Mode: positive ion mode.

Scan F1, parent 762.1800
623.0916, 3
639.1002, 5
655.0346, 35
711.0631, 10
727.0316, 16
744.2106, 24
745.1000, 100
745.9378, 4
Reads as siloxane background ion. This scan alone may not settle the call. Confidence 0.93. Retention 15.2 min.

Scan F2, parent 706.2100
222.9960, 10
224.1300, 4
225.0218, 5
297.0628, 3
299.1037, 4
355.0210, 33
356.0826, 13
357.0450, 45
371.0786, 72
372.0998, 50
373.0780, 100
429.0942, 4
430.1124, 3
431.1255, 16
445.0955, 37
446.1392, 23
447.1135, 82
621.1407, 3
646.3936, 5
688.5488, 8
Reads as siloxane background ion. This scan alone may not settle the call. Confidence 0.93. Retention 15.2 min.

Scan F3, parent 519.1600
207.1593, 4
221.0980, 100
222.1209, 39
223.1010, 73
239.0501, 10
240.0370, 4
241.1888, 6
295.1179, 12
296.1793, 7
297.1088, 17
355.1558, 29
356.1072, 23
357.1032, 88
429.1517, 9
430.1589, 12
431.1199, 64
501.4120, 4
Reads as siloxane background ion. This scan alone may not settle the call. Confidence 0.93. Retention 15.4 min.

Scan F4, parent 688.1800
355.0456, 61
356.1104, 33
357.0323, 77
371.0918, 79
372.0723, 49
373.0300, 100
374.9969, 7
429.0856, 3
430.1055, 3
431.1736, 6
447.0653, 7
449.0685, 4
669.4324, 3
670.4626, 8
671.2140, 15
Reads as siloxane background ion. This scan alone may not settle the call. Confidence 0.93. Retention 16.0 min.

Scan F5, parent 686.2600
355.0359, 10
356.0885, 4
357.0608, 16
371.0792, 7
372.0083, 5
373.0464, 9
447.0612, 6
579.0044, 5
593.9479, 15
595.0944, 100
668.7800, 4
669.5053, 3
Reads as siloxane background ion. This scan alone may not settle the call. Confidence 0.93. Retention 16.5 min.

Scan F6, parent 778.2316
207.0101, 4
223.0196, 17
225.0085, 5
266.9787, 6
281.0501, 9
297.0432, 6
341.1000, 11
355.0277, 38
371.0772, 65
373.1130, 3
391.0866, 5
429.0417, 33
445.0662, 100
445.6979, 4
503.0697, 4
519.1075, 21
Reads as siloxane background ion. This scan alone may not settle the call. Confidence 0.93. Retention 17.1 min.

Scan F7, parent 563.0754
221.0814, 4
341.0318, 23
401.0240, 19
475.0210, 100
Reads as siloxane background ion. This scan alone may not settle the call. Confidence 0.93. Retention 17.2 min.

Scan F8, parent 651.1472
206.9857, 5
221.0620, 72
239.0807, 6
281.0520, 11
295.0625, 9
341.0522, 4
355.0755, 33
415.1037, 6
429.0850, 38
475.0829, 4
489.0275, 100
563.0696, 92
Reads as siloxane background ion. This scan alone may not settle the call. Confidence 0.93. Retention 17.2 min.

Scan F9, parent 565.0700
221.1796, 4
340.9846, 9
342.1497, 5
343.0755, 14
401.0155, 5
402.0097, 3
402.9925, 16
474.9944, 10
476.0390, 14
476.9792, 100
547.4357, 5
Reads as siloxane background ion. This scan alone may not settle the call. Confidence 0.93. Retention 17.2 min.

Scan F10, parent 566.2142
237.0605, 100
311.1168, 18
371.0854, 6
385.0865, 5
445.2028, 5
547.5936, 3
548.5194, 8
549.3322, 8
Tentative formulas, best first: C24H37N3NaO9S+ (score 0.09, explains 57%). Retention 17.7 min.

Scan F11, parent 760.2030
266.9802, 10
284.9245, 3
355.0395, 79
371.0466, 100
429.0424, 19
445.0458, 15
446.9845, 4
Reads as siloxane background ion. This scan alone may not settle the call. Confidence 0.93. Retention 17.8 min.

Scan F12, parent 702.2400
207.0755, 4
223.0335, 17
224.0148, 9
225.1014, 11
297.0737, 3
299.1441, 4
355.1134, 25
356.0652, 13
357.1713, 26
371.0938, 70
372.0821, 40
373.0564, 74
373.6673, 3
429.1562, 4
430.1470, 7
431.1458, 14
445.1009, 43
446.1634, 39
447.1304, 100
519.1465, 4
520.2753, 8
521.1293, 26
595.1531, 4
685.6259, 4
Reads as siloxane background ion. This scan alone may not settle the call. Confidence 0.93. Retention 18.1 min.

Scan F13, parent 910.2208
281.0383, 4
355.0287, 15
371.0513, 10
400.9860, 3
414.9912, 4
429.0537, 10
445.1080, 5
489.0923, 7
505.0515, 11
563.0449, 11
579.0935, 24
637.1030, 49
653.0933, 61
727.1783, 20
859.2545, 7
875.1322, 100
Reads as siloxane background ion. This scan alone may not settle the call. Confidence 0.93. Retention 18.3 min.

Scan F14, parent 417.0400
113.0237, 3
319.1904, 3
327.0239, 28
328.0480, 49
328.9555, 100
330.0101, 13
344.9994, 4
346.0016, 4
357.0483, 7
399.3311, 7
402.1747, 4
Reads as inorganic or metal-containing ion. This scan alone may not settle the call. Confidence 0.78. Retention 18.6 min.

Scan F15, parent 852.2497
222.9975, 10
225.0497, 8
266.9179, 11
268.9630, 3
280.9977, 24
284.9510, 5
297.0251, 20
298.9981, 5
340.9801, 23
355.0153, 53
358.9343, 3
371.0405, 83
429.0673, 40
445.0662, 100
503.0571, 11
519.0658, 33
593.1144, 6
Reads as siloxane background ion. This scan alone may not settle the call. Confidence 0.93. Retention 18.8 min.

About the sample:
Mass spectrometer: LTQ Velos ETD
Run type: blank
Method: lipidomics LC-MS/MS positive mode
Data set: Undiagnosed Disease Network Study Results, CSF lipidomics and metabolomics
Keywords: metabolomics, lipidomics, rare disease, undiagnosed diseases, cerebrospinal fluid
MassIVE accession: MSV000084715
